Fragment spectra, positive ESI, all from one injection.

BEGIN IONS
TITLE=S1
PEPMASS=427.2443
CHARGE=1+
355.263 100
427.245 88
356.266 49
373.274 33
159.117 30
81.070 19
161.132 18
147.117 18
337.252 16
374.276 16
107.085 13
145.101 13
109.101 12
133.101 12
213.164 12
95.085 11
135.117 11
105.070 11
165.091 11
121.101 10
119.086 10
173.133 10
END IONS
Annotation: Best ion formula, uncertain: C24H36NaO5+. A better scan would help confirm this. tR 236 s.
Fragment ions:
  m/z 81.070 C6H9+
  m/z 95.085 C7H11+
  m/z 105.070 C8H9+
  m/z 107.085 C8H11+
  m/z 109.101 C8H13+
  m/z 119.086 C9H11+
  m/z 121.101 C9H13+
  m/z 133.101 C10H13+
  m/z 135.117 C10H15+
  m/z 145.101 C11H13+
  m/z 147.117 C11H15+
  m/z 159.117 C12H15+
  m/z 161.132 C12H17+
  m/z 165.091 C10H13O2+
  m/z 173.133 C13H17+
  m/z 213.164 C16H21+
  m/z 427.245 C24H36NaO5+ precursor

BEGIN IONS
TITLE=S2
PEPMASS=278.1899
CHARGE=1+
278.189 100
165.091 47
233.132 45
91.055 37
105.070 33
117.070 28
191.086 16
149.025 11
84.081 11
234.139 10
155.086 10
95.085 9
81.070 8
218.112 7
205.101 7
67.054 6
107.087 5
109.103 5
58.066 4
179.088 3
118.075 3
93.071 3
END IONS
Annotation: Composition C20H24N+; not identified further. tR 243 s.
Fragment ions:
  m/z 58.066 C3H8N+
  m/z 67.054 C5H7+
  m/z 81.070 C6H9+
  m/z 84.081 C5H10N+
  m/z 91.055 C7H7+
  m/z 93.071 C7H9+
  m/z 95.085 C7H11+
  m/z 105.070 C8H9+
  m/z 107.087 C8H11+
  m/z 117.070 C9H9+
  m/z 155.086 C12H11+
  m/z 191.086 C15H11+ loss of C5H13N
  m/z 205.101 C16H13+ loss of C4H11N
  m/z 233.132 C18H17+ loss of C2H7N
  m/z 234.139 C18H18+•
  m/z 278.189 C20H24N+ precursor

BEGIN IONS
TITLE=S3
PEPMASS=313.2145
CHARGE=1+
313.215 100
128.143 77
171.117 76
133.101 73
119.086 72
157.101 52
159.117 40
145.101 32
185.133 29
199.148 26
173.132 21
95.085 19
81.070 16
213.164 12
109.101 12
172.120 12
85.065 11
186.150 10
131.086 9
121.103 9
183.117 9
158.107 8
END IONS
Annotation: Best ion formula, uncertain: C21H29O2+. A better scan would help confirm this. tR 237 s.
Fragment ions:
  m/z 81.070 C6H9+
  m/z 85.065 C5H9O+
  m/z 95.085 C7H11+
  m/z 109.101 C8H13+
  m/z 119.086 C9H11+
  m/z 131.086 C10H11+
  m/z 133.101 C10H13+
  m/z 145.101 C11H13+
  m/z 157.101 C12H13+
  m/z 159.117 C12H15+
  m/z 171.117 C13H15+
  m/z 173.132 C13H17+
  m/z 183.117 C14H15+
  m/z 185.133 C14H17+
  m/z 199.148 C15H19+
  m/z 213.164 C16H21+
  m/z 313.215 C21H29O2+ precursor

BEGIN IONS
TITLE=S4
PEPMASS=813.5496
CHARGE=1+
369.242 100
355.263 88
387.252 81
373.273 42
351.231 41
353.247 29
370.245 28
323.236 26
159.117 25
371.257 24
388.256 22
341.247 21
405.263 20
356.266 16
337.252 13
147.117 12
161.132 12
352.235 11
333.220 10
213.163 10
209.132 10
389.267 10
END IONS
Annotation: Best ion formula, uncertain: C48H77O10+. Class: Steroids and steroid derivatives. tR 237 s.
Fragment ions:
  m/z 147.117 C11H15+
  m/z 159.117 C12H15+
  m/z 161.132 C12H17+
  m/z 209.132 C16H17+
  m/z 213.163 C16H21+
  m/z 323.236 C23H31O+
  m/z 333.220 C24H29O+
  m/z 337.252 C24H33O+
  m/z 341.247 C23H33O2+
  m/z 351.231 C24H31O2+
  m/z 353.247 C24H33O2+
  m/z 355.263 C24H35O2+
  m/z 369.242 C24H33O3+
  m/z 371.257 C24H35O3+
  m/z 373.273 C24H37O3+
  m/z 387.252 C24H35O4+
  m/z 389.267 C24H37O4+
  m/z 405.263 C24H37O5+

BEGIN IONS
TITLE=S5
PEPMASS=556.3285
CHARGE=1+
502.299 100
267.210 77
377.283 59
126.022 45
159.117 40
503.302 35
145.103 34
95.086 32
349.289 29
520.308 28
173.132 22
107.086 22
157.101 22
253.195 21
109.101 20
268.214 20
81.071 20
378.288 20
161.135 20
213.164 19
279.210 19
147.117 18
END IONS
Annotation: Ion C29H50NO7S+, likely [M+H]+ of C29H49NO7S; structure open. Class: Steroids and steroid derivatives. tR 247 s.
Fragment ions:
  m/z 81.071 C6H9+
  m/z 95.086 C7H11+
  m/z 107.086 C8H11+
  m/z 109.101 C8H13+
  m/z 126.022 C2H8NO3S+
  m/z 147.117 C11H15+
  m/z 157.101 C12H13+
  m/z 159.117 C12H15+
  m/z 173.132 C13H17+
  m/z 213.164 C16H21+
  m/z 253.195 C19H25+
  m/z 267.210 C20H27+
  m/z 279.210 C21H27+
  m/z 349.289 C26H37+
  m/z 377.283 C27H37O+
  m/z 502.299 C29H44NO4S+ loss of 3 H2O
  m/z 520.308 C29H46NO5S+ loss of 2 H2O

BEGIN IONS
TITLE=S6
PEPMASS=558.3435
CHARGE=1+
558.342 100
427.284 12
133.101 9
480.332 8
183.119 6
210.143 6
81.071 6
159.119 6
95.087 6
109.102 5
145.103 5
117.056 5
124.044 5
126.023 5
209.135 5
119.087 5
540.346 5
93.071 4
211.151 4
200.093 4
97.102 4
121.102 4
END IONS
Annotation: Ion C29H52NO7S+, likely [M+H]+ of C29H51NO7S; structure open. A better scan would help confirm this. tR 243 s.
Fragment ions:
  m/z 81.071 C6H9+
  m/z 93.071 C7H9+
  m/z 95.087 C7H11+
  m/z 97.102 C7H13+
  m/z 109.102 C8H13+
  m/z 133.101 C10H13+
  m/z 183.119 C11H19S+
  m/z 209.135 C13H21S+
  m/z 211.151 C13H23S+
  m/z 427.284 C27H39O4+
  m/z 480.332 C27H46NO6+ loss of C2H6OS
  m/z 558.342 C29H52NO7S+ precursor

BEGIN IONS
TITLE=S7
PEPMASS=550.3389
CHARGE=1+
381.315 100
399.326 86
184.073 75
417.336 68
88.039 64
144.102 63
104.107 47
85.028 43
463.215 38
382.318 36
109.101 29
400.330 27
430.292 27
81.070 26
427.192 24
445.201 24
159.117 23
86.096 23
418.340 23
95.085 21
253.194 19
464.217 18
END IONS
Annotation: By mass alone: 159.117 C12H15+, 109.101 C8H13+, 104.107 C5H14NO+, 95.085 C7H11+, 88.039 C3H6NO2+, 86.096 C5H12N+, 85.028 C4H5O2+, 81.070 C6H9+. Formula: undetermined. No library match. tR 236 s.

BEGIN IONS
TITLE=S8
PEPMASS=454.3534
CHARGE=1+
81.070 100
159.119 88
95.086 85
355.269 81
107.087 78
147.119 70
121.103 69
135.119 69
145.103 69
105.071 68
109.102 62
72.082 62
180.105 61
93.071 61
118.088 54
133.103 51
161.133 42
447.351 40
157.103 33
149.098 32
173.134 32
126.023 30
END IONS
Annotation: Best ion formula, uncertain: C26H48NO5+. A better scan would help confirm this. tR 240 s.

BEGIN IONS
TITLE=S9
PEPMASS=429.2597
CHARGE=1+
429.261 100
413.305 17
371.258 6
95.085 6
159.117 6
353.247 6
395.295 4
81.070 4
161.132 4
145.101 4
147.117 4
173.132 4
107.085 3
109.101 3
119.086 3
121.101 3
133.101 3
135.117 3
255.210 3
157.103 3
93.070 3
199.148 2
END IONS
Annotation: Ion C24H38NaO5+, likely [M+Na]+ of C24H38O5; structure open. Class: Steroids and steroid derivatives. tR 245 s.
Structure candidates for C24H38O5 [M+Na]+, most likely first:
  3alpha,6beta,7beta-Trihydroxy-5beta-chol-22-en-24-oic Acid, CC(C=CC(=O)O)C1CCC2C3C(O)C(O)C4CC(O)CCC4(C)C3CCC12C 9%
  7-Ketodeoxycholic acid, CC(CCC(=O)O)C1CCC2C3C(=O)CC4CC(O)CCC4(C)C3CC(O)C12C 9%
  not listed 82%
Fragment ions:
  m/z 81.070 C6H9+
  m/z 93.070 C7H9+
  m/z 95.085 C7H11+
  m/z 107.085 C8H11+
  m/z 109.101 C8H13+
  m/z 119.086 C9H11+
  m/z 121.101 C9H13+
  m/z 133.101 C10H13+
  m/z 135.117 C10H15+
  m/z 145.101 C11H13+
  m/z 147.117 C11H15+
  m/z 159.117 C12H15+
  m/z 161.132 C12H17+
  m/z 173.132 C13H17+
  m/z 199.148 C15H19+
  m/z 429.261 C24H38NaO5+ precursor

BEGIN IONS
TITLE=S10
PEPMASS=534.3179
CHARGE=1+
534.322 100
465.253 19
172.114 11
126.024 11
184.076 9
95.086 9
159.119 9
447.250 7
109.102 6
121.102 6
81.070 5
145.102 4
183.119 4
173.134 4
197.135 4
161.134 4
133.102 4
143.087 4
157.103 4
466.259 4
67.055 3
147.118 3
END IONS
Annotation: By mass alone: 145.102 C11H13+, 133.102 C10H13+, 121.102 C9H13+, 109.102 C8H13+, 95.086 C7H11+, 81.070 C6H9+, 67.055 C5H7+. Formula: undetermined. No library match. tR 243 s.

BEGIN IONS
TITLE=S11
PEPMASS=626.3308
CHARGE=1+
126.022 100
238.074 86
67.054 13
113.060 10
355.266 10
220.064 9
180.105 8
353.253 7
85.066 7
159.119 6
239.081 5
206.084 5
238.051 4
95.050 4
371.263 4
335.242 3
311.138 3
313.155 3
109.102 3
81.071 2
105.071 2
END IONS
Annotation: By mass alone: 85.066 C5H9O+, 67.054 C5H7+. Formula: undetermined. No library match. tR 237 s.

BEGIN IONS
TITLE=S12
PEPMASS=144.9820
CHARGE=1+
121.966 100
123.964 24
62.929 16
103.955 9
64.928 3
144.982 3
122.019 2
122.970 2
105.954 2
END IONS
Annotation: Likely inorganic or metal-containing ion. tR 241 s.

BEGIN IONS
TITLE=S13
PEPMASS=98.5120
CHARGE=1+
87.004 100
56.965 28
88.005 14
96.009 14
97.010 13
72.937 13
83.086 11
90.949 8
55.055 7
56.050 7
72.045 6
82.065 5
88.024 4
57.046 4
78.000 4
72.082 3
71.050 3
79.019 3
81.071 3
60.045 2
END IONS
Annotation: Formula: undetermined. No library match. tR 248 s.

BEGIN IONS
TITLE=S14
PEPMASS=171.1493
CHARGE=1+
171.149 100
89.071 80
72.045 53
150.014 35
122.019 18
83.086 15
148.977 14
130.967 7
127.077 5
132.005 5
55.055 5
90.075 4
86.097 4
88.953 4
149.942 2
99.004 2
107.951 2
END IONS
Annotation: [M+H]+ of C9H18N2O; best candidate, uncertain: 3-Cyclohexyl-1,1-dimethylurea, CN(C)C(=O)NC1CCCCC1. Class: Organic carbonic acids and derivatives. tR 252 s.
Structure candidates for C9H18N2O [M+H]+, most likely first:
  3-Cyclohexyl-1,1-dimethylurea, CN(C)C(=O)NC1CCCCC1 63%
  not listed 37%
Fragment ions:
  m/z 55.055 C4H7+
  m/z 72.045 C3H6NO+ loss of C6H13N
  m/z 83.086 C6H11+ loss of C3H8N2O
  m/z 86.097 C5H12N+ loss of C4H7NO
  m/z 89.071 C3H9N2O+ loss of C6H10
  m/z 171.149 C9H19N2O+ precursor

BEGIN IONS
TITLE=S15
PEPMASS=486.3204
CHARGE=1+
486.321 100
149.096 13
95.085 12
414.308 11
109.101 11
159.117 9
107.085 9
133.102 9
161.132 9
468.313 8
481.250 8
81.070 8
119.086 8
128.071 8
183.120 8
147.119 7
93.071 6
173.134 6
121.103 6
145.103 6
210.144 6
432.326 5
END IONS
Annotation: Best ion formula, uncertain: C29H44NO5+. tR 245 s.
Fragment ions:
  m/z 81.070 C6H9+
  m/z 93.071 C7H9+
  m/z 95.085 C7H11+
  m/z 107.085 C8H11+
  m/z 109.101 C8H13+
  m/z 119.086 C9H11+
  m/z 128.071 C6H10NO2+
  m/z 133.102 C10H13+
  m/z 149.096 C10H13O+
  m/z 159.117 C12H15+
  m/z 161.132 C12H17+
  m/z 432.326 C27H44O4+•
  m/z 468.313 C29H42NO4+ loss of H2O
  m/z 486.321 C29H44NO5+ precursor

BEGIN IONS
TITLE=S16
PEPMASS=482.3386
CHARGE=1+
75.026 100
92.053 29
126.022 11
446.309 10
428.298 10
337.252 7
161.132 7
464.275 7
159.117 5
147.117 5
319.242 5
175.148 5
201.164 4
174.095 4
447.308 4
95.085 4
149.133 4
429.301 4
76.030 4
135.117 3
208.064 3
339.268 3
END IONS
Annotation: By mass alone: 161.132 C12H17+, 159.117 C12H15+, 147.117 C11H15+. Formula: undetermined. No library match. tR 247 s.

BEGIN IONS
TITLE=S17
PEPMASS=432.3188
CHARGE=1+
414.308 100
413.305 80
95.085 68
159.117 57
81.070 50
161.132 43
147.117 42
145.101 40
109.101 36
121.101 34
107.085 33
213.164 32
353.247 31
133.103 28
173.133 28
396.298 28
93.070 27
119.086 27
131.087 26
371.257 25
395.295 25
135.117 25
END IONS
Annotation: Best ion formula, uncertain: C27H43O4+. What was isolated is the M+1 isotope of that ion. tR 246 s.

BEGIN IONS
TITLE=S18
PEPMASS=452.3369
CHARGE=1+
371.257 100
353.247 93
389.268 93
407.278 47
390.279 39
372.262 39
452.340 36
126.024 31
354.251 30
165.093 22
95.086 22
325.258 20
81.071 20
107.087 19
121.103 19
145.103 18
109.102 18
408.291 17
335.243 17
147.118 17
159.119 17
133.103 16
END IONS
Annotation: Composition C26H46NO5+; not identified further. A better scan would help confirm this. tR 245 s.

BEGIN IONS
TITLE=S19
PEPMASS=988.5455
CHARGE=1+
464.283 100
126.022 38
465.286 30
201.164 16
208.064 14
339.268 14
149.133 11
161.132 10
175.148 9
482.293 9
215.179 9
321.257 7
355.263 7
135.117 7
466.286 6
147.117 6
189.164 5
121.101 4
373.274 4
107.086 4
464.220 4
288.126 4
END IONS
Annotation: By mass alone: 161.132 C12H17+, 149.133 C11H17+, 147.117 C11H15+, 135.117 C10H15+. Formula: undetermined. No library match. tR 241 s.

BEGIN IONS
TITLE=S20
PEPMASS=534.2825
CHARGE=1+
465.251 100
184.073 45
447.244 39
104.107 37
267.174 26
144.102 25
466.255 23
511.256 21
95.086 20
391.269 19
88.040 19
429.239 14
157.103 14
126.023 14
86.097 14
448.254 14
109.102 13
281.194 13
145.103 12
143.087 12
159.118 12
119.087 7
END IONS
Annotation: By mass alone: 109.102 C8H13+, 104.107 C5H14NO+, 95.086 C7H11+, 88.040 C3H6NO2+, 86.097 C5H12N+. Formula: undetermined. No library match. tR 252 s.

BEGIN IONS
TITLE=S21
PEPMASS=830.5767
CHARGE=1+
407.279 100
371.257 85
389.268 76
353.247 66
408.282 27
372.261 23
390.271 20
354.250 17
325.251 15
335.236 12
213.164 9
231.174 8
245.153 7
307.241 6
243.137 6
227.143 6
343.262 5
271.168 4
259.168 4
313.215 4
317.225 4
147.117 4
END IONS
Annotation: [2M+NH4]+ of C24H38O5; probably 3-Dehydrocholic acid, CC(CCC(=O)O)C1CCC2C3C(O)CC4CC(=O)CCC4(C)C3CC(O)C12C or a near isomer. Class: Steroids and steroid derivatives. Another ion of the same compound would help confirm this. tR 246 s.
Fragment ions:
  m/z 213.164 C16H21+
  m/z 227.143 C16H19O+
  m/z 231.174 C16H23O+
  m/z 243.137 C16H19O2+
  m/z 245.153 C16H21O2+
  m/z 259.168 C17H23O2+
  m/z 271.168 C18H23O2+
  m/z 307.241 C23H31+
  m/z 313.215 C21H29O2+
  m/z 317.225 C24H29+
  m/z 325.251 C23H33O+
  m/z 335.236 C24H31O+
  m/z 343.262 C23H35O2+
  m/z 353.247 C24H33O2+
  m/z 371.257 C24H35O3+
  m/z 389.268 C24H37O4+
  m/z 407.279 C24H39O5+

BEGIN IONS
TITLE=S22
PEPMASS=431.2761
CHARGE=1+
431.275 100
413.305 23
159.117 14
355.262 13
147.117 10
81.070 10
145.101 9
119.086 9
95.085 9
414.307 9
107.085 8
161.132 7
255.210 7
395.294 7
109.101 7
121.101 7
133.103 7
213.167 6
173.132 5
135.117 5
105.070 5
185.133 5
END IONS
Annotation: Ion C24H40NaO5+, likely [M+Na]+ of C24H40O5; structure open. Class: Steroids and steroid derivatives. tR 240 s.
Structure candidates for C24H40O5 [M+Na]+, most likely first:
  cholic acid, CC(CCC(=O)O)C1CCC2C3C(O)CC4CC(O)CCC4(C)C3CC(O)C12C 22%
  CC(C(=O)OCCO)C1CCC2C3C(O)CC4CC(O)CCC4(C)C3CCC12C 5%
  3alpha,11beta,12beta-Trihydroxy-5beta-cholan-24-oic Acid, CC(CCC(=O)O)C1CCC2C3CCC4CC(O)CCC4(C)C3C(O)C(O)C12C 4%
  6a,12a-Dihydroxylithocholic acid, CC(CCC(=O)O)C1CCC2C3CC(O)C4CC(O)CCC4(C)C3CC(O)C12C 4%
  1,3,12-Trihydroxycholan-24-oic acid, CC(CCC(=O)O)C1CCC2C3CCC4CC(O)CC(O)C4(C)C3CC(O)C12C 3%
  not listed 62%
Fragment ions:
  m/z 81.070 C6H9+
  m/z 95.085 C7H11+
  m/z 105.070 C8H9+
  m/z 107.085 C8H11+
  m/z 109.101 C8H13+
  m/z 119.086 C9H11+
  m/z 121.101 C9H13+
  m/z 135.117 C10H15+
  m/z 145.101 C11H13+
  m/z 147.117 C11H15+
  m/z 159.117 C12H15+
  m/z 161.132 C12H17+
  m/z 173.132 C13H17+
  m/z 185.133 C14H17+
  m/z 431.275 C24H40NaO5+ precursor

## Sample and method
Organism or sample type: Mus musculus
Mass spectrometer: Q-Exactive
Study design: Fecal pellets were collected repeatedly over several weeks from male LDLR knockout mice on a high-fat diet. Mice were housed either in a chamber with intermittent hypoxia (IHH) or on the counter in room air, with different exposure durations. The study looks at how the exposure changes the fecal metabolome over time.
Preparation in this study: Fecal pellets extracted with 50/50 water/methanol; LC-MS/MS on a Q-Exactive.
Cage: 12
Treatment: room air control
Genotype: LDLR knockout
Time: collection 8
Material: feces
Medium: high-fat diet
Setting: On counter
Extract: 50/50 water/methanol
Latitude and longitude as deposited: 32.84 N, 117.26 W
Dose: 4 weeks
Dataset: Mouse Fecal Metabolites
